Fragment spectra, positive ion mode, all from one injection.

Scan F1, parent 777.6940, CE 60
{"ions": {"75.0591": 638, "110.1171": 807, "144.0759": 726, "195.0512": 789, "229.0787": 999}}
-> The ion is C47H94NaO6+. A better scan would help confirm this. Much of the strong signal is not assigned to this ion. Eluted at 8.8 min.

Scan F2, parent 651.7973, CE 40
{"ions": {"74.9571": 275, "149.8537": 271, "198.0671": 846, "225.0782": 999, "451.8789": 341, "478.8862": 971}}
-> The ion is C24H14Br3ClNO2S+. A better scan would help confirm this. Eluted at 8.8 min.

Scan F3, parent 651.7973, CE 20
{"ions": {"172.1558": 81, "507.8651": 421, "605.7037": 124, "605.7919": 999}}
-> Likely inorganic or metal-containing ion. Eluted at 8.8 min.

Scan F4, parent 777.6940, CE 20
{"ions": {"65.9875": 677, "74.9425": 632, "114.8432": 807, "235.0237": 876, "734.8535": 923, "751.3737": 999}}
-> The ion is C47H94NaO6+. A better scan would help confirm this. Much of the strong signal is not assigned to this ion. Eluted at 8.8 min.

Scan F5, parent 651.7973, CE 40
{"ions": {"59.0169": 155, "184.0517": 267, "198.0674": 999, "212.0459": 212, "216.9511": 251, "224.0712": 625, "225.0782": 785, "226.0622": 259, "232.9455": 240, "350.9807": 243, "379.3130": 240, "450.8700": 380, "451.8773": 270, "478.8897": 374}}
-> The ion is C24H14Br3ClNO2S+. Eluted at 8.8 min.

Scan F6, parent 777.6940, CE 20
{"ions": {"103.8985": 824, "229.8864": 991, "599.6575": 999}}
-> The ion is C47H94NaO6+. A better scan would help confirm this. Eluted at 8.8 min.

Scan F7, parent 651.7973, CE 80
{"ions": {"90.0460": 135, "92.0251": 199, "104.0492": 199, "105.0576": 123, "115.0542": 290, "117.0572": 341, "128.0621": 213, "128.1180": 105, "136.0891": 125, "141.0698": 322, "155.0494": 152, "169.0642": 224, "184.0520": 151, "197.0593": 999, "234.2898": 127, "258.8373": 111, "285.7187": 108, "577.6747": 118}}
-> The ion is C24H14Br3ClNO2S+. A better scan would help confirm this. Eluted at 8.8 min.
Annotated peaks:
- 90.0460 = C7H6+•
- 92.0251 = C6H4O+•
- 104.0492 = C7H6N+
- 105.0576 = C7H7N+•
- 115.0542 = C9H7+
- 117.0572 = C8H7N+•
- 128.0621 = C10H8+•
- 141.0698 = C11H9+
- 155.0494 = C11H7O+
- 169.0642 = C12H9O+
- 197.0593 = C13H9O2+

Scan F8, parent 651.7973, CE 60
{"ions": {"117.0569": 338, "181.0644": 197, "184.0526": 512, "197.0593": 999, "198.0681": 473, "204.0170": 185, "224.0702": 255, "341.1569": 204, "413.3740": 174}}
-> The ion is C24H14Br3ClNO2S+. A better scan would help confirm this. Eluted at 8.8 min.
Annotated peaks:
- 117.0569 = C8H7N+•
- 181.0644 = C13H9O+
- 197.0593 = C13H9O2+
- 224.0702 = C14H10NO2+

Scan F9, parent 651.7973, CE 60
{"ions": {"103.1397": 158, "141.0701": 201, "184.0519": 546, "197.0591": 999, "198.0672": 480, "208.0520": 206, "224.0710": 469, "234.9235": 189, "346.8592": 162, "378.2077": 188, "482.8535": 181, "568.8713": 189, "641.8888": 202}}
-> The ion is C24H14Br3ClNO2S+. A better scan would help confirm this. Eluted at 8.8 min.

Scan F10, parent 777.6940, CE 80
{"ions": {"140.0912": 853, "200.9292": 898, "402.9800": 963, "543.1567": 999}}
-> The ion is C47H94NaO6+. A better scan would help confirm this. Much of the strong signal is not assigned to this ion. Eluted at 8.8 min.

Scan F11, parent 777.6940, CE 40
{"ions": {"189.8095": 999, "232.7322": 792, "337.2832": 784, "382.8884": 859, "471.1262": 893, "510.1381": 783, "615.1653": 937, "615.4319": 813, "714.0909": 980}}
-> The ion is C47H94NaO6+. A better scan would help confirm this. Much of the strong signal is not assigned to this ion. Eluted at 8.8 min.

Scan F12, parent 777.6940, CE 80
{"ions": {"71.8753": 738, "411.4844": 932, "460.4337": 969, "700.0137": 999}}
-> The ion is C47H94NaO6+. A better scan would help confirm this. Much of the strong signal is not assigned to this ion. Eluted at 8.8 min.

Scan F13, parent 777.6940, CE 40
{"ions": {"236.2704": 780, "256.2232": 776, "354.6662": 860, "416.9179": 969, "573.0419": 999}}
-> The ion is C47H94NaO6+. A better scan would help confirm this. Much of the strong signal is not assigned to this ion. Eluted at 8.8 min.

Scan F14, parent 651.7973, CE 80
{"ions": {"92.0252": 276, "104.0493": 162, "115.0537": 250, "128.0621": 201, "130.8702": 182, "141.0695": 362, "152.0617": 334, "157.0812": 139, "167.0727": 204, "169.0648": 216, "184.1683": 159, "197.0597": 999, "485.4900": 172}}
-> The ion is C24H14Br3ClNO2S+. A better scan would help confirm this. Eluted at 8.8 min.
Annotated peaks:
- 104.0493 = C7H6N+
- 115.0537 = C9H7+
- 128.0621 = C10H8+•
- 141.0695 = C11H9+
- 152.0617 = C12H8+•
- 167.0727 = C12H9N+•
- 169.0648 = C12H9O+
- 197.0597 = C13H9O2+

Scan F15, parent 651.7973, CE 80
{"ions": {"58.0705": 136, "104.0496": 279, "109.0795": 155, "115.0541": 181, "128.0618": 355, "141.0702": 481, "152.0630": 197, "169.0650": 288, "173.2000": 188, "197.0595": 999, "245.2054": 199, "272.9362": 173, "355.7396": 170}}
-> The ion is C24H14Br3ClNO2S+. A better scan would help confirm this. Eluted at 8.8 min.
Annotated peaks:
- 104.0496 = C7H6N+
- 115.0541 = C9H7+
- 128.0618 = C10H8+•
- 141.0702 = C11H9+
- 152.0630 = C12H8+•
- 169.0650 = C12H9O+
- 197.0595 = C13H9O2+
- 272.9362 = C13H6BrS+

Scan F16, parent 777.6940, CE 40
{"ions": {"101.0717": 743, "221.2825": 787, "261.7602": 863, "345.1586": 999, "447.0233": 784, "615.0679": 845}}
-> The ion is C47H94NaO6+. A better scan would help confirm this. Much of the strong signal is not assigned to this ion. Eluted at 8.8 min.

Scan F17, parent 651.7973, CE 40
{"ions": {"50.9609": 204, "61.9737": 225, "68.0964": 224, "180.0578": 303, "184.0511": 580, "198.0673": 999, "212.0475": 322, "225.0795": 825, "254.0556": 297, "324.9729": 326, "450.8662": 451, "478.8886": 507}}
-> The ion is C24H14Br3ClNO2S+. A better scan would help confirm this. Eluted at 8.8 min.

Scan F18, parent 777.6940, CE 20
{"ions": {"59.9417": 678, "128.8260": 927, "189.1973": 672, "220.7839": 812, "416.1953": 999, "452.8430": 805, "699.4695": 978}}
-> The ion is C47H94NaO6+. A better scan would help confirm this. Much of the strong signal is not assigned to this ion. Eluted at 8.8 min.

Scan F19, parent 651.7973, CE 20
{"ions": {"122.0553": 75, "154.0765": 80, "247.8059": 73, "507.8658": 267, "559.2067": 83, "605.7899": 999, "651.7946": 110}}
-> Likely inorganic or metal-containing ion. Eluted at 8.8 min.

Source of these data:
Instrument: Thermo Q Exactive Orbitrap
Dose: 2nM
Run type: standard
Material: 3,5,3'-L-triiodothyronine (T3)
Sample: chromatography: Reversed phase; Merck Supelco Ascentis Express C18 (150 x 2.1mm,2.7um); standard: 2nM 3,5,3’-L-triiodothyronine
Title: Spectral information for 3,5,3’-L-triiodothyronine (T3) and 3,5,3’5’-L-tetraiodothyronine (T4) from synthetic standards
